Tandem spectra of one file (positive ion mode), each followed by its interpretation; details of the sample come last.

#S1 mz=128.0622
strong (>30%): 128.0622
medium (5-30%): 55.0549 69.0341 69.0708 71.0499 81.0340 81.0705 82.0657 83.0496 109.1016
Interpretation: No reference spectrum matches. No confident formula. RT = 3.6 min

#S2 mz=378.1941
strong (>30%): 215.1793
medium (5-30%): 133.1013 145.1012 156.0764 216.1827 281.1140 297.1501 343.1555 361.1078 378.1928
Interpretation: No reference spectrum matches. Candidate ion formulas, none certain: C20H29ClN3O2+ 0.57; C19H29N3O3P+ 0.18. Top candidate: [M+H]+ of C20H28ClN3O2. Assuming C20H29ClN3O2+: fragments: 215.1793 C16H23+, 133.1013 C10H13+. RT = 3.6 min

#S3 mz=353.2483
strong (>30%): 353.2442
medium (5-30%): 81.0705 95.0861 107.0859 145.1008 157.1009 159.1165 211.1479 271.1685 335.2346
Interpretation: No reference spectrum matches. No confident formula. Small ions: 107.0859 C8H11+, 95.0861 C7H11+, 81.0705 C6H9+. RT = 3.6 min

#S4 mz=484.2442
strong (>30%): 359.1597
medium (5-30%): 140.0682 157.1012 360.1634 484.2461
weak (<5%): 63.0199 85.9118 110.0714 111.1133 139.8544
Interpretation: Best ion formula, uncertain: C26H34N3O6+. This scan alone may not settle the call. RT = 3.7 min

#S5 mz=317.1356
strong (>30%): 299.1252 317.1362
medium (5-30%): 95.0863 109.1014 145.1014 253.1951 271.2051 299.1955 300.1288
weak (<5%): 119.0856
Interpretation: Fragment formulas: 299.1252 C16H20NaO4+, 145.1014 C11H13+, 109.1014 C8H13+, 95.0863 C7H11+. Likely formula C16H22O5 ([M+Na]+, ion C16H22NaO5+). Confidence 0.75. RT = 3.7 min

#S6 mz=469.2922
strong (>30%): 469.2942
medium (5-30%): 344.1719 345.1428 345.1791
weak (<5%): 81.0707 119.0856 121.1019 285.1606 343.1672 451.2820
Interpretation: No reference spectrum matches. No confident formula. Neutral losses: H2O to 451.2820. Small ions: 121.1019 C9H13+, 119.0856 C9H11+. RT = 3.8 min

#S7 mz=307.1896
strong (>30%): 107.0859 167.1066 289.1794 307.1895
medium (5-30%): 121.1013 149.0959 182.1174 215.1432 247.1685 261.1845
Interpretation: Fragment formulas: 215.1432 C15H19O+, 167.1066 C10H15O2+, 149.0959 C10H13O+, 107.0859 C8H11+. Best ion formula, uncertain: C18H27O4+. Confidence 0.80. RT = 3.8 min

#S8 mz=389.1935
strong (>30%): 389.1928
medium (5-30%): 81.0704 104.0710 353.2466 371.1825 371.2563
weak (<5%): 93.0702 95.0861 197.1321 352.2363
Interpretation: Assigned ions: 197.1321 C15H17+, 95.0861 C7H11+, 93.0702 C7H9+, 81.0704 C6H9+. Likely formula C20H30O6 ([M+Na]+, ion C20H30NaO6+). RT = 3.8 min

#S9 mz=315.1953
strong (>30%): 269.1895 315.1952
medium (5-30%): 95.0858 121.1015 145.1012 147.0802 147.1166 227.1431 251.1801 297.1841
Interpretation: Main product ions: 251.1801 C19H23+, 227.1431 C16H19O+, 147.0802 C10H11O+, 145.1012 C11H13+, 121.1015 C9H13+, 95.0858 C7H11+. Ion formula C20H27O3+; adduct and structure open. Confidence 1.00. RT = 3.7 min

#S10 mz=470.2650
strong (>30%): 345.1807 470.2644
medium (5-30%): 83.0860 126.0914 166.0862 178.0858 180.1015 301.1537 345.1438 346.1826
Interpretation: Best ion formula, uncertain: C26H36N3O5+. May be an in-source fragment. Confidence 0.88. RT = 3.6 min

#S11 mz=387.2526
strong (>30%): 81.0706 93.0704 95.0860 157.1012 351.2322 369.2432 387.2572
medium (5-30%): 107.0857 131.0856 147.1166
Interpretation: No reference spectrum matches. No confident formula. Neutral losses: H2O to 369.2432, 2 H2O to 351.2322. Small ions: 157.1012 C12H13+, 95.0860 C7H11+, 93.0704 C7H9+. RT = 3.6 min

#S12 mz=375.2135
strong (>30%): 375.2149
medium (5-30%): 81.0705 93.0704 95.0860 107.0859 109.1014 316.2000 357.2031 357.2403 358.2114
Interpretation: Likely formula C20H32O5 ([M+Na]+, ion C20H32NaO5+). This scan alone may not settle the call. Confidence 0.82. RT = 3.7 min.
Possible structures for C20H32O5 [M+Na]+ (probability): Prostaglandin E2, CCCCCC(O)C=CC1C(O)CC(=O)C1CC=CCCCC(=O)O (43%) | PGI2, CCCCCC(O)C=CC1C(O)CC2OC(=CCCCC(=O)O)CC21 (18%) | PGD2 (LMFA03010004), CCCCCC(O)C=CC1C(=O)CC(O)C1CC=CCCCC(=O)O (6%) | none of these (33%)

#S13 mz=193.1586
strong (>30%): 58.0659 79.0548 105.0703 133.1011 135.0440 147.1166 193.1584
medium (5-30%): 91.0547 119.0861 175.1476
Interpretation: Main product ions: 147.1166 C11H15+, 133.1011 C10H13+, 79.0548 C6H7+. Ion formula C13H21O+; adduct and structure open. Confidence 0.99. RT = 3.7 min

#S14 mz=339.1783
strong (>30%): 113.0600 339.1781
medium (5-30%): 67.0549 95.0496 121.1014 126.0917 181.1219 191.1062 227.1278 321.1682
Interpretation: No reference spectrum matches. No confident formula. Neutral losses: H2O to 321.1682. Small ions: 121.1014 C9H13+, 113.0600 C6H9O2+, 95.0496 C6H7O+. RT = 3.7 min

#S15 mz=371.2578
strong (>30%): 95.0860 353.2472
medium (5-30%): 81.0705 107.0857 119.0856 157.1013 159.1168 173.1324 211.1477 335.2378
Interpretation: Main product ions: 335.2378 C24H31O+, 159.1168 C12H15+, 95.0860 C7H11+, 81.0705 C6H9+. Likely formula C24H38O5 ([M+H-2H2O]+, ion C24H35O3+). Class: Steroids and steroid derivatives. Confidence 0.77. RT = 3.7 min.
Possible structures for C24H38O5 [M+H-2H2O]+ (probability): CC(CCC(=O)O)C1CCC2C3C(=CC(O)C12C)C1(C)CCC(O)CC1CC3O (12%) | CC(CCC(=O)O)C1CCC2C3C(=O)C(O)C4CC(O)CCC4(C)C3CCC12C (10%) | CC(CCC(=O)O)C1CCC2C3C(O)C=C4CC(O)CCC4(C)C3C(O)CC12C (3%) | none of these (75%)

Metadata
Source: Rattus norvegicus
Mass spectrometer: Q Exactive
Material: feces
Time: time point 2
Latitude and longitude as deposited: 42.06 N, 87.67 W
Strain: Sprague Dawley
Treatment: control diet
Method: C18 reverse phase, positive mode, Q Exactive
Extract: methanol-water methanol-water (1:1)
Title: ONR Primary - Stool and Plasma
